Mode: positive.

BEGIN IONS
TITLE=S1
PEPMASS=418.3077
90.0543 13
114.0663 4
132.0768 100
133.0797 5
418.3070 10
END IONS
By mass alone: 90.0543 C3H8NO2+. Tentative formulas, best first: C24H40N3O3+ (score 0.37, explains 82%). RT 7.0 min.

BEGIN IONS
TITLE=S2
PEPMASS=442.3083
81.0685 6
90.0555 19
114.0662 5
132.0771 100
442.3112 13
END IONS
Fragment formulas: 132.0771 C4H10N3O2+, 114.0662 C4H8N3O+, 90.0555 C3H8NO2+, 81.0685 C6H9+. Tentative composition C26H40N3O3+. Confidence 0.66. RT 7.0 min.

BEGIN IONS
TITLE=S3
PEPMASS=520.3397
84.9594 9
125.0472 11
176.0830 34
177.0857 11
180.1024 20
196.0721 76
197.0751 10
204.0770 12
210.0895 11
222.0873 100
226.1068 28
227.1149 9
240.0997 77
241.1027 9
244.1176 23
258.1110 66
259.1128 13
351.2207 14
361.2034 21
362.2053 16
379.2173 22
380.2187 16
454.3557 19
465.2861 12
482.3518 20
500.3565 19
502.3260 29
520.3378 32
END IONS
Neutral losses: H2O to 502.3260. Tentative formulas, best first: C28H46N3O6+ (score 0.46, explains 80%). RT 7.3 min.

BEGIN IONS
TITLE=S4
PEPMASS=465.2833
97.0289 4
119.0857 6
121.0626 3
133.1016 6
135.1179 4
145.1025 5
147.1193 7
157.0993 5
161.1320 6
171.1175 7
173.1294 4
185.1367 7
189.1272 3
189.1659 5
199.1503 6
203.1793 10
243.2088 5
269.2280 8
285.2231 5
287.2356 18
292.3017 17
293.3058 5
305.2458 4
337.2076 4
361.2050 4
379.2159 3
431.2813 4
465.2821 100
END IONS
By mass alone: 171.1175 C13H15+, 135.1179 C10H15+, 133.1016 C10H13+, 119.0857 C9H11+. RT 7.4 min.

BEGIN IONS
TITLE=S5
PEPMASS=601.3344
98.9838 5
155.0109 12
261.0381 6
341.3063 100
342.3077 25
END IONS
Assigned ions: 341.3063 C21H41O3+, 155.0109 C3H8O5P+. Likely the lipid LPI 18:0 (C27H53O12P, [M+H]+). Confidence 0.78. RT 7.5 min.

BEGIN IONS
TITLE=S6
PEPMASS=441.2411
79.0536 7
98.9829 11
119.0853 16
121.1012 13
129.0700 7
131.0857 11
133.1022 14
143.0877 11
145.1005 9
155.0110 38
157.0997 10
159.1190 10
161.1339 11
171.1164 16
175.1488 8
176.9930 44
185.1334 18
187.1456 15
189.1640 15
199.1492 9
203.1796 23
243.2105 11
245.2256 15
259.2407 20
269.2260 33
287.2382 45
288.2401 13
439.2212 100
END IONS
By mass alone: 133.1022 C10H13+, 131.0857 C10H11+, 129.0700 C10H9+, 121.1012 C9H13+. Tentative formulas, best first: C21H39NaO6P+ (score 0.13, explains 100%). RT 7.5 min.

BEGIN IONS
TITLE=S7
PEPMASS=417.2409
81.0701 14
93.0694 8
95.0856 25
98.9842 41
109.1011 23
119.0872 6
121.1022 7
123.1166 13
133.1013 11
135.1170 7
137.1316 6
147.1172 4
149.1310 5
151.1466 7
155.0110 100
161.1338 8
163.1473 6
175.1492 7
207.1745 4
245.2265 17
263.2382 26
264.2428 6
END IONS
Peaks explained: 263.2382 C18H31O+, 245.2265 C18H29+, 155.0110 C3H8O5P+, 109.1011 C8H13+, 98.9842 H4O4P+, 95.0856 C7H11+. Tentative composition C21H38O6P+. Confidence 0.64. RT 7.5 min.
Candidates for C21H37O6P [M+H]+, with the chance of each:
CPA(18:2(9Z,12Z)/0:0), CCCCCC=CCC=CCCCCCCCC(=O)OCC1COP(=O)(O)O1, p=0.43
none of these, p=0.57

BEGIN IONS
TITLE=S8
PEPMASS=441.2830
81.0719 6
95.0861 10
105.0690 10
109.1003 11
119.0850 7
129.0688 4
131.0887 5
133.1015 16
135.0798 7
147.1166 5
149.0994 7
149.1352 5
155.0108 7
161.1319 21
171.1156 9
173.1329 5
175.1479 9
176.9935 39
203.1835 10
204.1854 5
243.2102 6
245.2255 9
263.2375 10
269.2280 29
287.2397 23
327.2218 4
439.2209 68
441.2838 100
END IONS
By mass alone: 173.1329 C13H17+, 133.1015 C10H13+, 95.0861 C7H11+. RT 7.6 min.

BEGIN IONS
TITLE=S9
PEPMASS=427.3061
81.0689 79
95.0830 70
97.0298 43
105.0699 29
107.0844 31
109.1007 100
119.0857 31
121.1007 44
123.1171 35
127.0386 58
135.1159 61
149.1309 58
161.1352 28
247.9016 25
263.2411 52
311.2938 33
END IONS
Tentative composition C24H43O6+. Confidence 0.56. RT 7.8 min.

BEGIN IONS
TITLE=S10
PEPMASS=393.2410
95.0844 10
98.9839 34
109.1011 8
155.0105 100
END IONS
Fragment formulas: 155.0105 C3H8O5P+, 98.9839 H4O4P+. Composition C19H38O6P+; not identified further. Confidence 0.99. RT 7.9 min.

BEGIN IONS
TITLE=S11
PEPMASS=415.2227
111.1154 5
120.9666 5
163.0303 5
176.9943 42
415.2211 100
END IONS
Tentative composition C19H37NaO6P+. RT 7.9 min.

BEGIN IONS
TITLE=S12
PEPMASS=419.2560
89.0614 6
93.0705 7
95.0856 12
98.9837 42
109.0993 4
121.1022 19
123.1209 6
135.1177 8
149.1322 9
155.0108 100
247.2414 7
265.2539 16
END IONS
Main product ions: 155.0108 C3H8O5P+, 98.9837 H4O4P+. Tentative composition C21H40O6P+. Confidence 0.76. RT 8.1 min.

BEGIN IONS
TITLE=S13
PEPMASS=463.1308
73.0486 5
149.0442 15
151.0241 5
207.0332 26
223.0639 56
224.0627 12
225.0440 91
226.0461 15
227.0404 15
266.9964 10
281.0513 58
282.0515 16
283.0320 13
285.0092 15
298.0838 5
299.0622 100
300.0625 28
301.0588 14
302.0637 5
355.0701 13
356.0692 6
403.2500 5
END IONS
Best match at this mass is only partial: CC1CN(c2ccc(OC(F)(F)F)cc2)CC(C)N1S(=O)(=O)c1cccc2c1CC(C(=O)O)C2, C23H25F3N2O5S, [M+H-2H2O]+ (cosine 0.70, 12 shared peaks). RT 8.3 min.

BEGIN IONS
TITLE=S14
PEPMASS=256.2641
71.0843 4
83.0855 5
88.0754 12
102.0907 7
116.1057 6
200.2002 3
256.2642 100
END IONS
Neutral losses: C4H8 to 200.2002. Assigned ions: 116.1057 C6H14NO+, 102.0907 C5H12NO+, 88.0754 C4H10NO+, 83.0855 C6H11+. [M+H]+ of C16H33NO; a weak lead is Palmitamide, CCCCCCCCCCCCCCCC(N)=O or something close to it. Confidence 0.64. RT 8.3 min.
Candidates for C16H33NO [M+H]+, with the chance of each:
Palmitamide, CCCCCCCCCCCCCCCC(N)=O, p=0.47
N-methylpentadecanamide, CCCCCCCCCCCCCCC(=O)NC, p=0.05
none of these, p=0.48

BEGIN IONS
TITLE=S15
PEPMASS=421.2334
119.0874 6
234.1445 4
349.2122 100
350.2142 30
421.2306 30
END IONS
Tentative composition C18H39NaO7P+. This scan alone may not settle the call. Confidence 0.74. RT 8.7 min.
Candidates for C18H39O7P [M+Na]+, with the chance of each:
Tri(butoxyethyl)phosphate, CCCCOCCOP(=O)(OCCOCCCC)OCCOCCCC, p=0.11
none of these, p=0.89

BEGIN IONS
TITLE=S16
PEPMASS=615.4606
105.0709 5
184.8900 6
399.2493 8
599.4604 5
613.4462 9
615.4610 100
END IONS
Tentative composition C36H64NaO6+. This scan alone may not settle the call. RT 9.2 min.

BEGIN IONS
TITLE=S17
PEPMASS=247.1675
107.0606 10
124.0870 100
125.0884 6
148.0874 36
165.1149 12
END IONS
Assigned ions: 165.1149 C8H13N4+, 148.0874 C8H10N3+, 124.0870 C6H10N3+. Tentative composition C12H19N6+. Confidence 0.74. RT 9.3 min.

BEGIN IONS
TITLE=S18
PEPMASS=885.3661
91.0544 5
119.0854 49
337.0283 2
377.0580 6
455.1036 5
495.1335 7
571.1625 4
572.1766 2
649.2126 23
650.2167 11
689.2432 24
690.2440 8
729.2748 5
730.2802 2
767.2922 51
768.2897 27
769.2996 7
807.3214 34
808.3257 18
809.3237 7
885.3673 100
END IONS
Neutral losses: C6H6 to 807.3214. Peaks explained: 807.3214 C47H53O8P2+, 119.0854 C9H11+. [M+H]+ of C53H58O8P2; best candidate, uncertain: CC(C)(c1ccccc1)c1ccc(OP2(=O)OCC3(CO2)COP(=O)(Oc2ccc(C(C)(C)c4ccccc4)cc2C(C)(C)c2ccccc2)OC3)c(C(C)(C)c2ccccc2)c1. Confidence 0.55. RT 9.6 min.
Candidates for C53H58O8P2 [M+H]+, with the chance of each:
CC(C)(c1ccccc1)c1ccc(OP2(=O)OCC3(CO2)COP(=O)(Oc2ccc(C(C)(C)c4ccccc4)cc2C(C)(C)c2ccccc2)OC3)c(C(C)(C)c2ccccc2)c1, p=0.55
none of these, p=0.45

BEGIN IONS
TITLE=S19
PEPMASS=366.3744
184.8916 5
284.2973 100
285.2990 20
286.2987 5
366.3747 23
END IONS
[M+H]+ of C24H47NO; a weak lead is N-cyclohexyloctadecanamide, CCCCCCCCCCCCCCCCCC(=O)NC1CCCCC1 or something close to it. Confidence 0.66. RT 10.1 min.
Candidates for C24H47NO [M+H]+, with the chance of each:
N-cyclohexyloctadecanamide, CCCCCCCCCCCCCCCCCC(=O)NC1CCCCC1, p=0.66
none of these, p=0.34

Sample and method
Organism or sample type: Homo sapiens
Mass spectrometer: maXis
Study design: Human plasma from a cohort with HIV, AIDS and depression, plus healthy participants, was profiled to test a low-biomass untargeted metabolomics protocol. Groups are defined by health status, and extraction blanks are included.
Run details: clinical group: depression; extract: ethanol-water (9:1); method: C18 reverse phase, positive ESI, Bruker maXis Impact HD; material: blood plasma
Study: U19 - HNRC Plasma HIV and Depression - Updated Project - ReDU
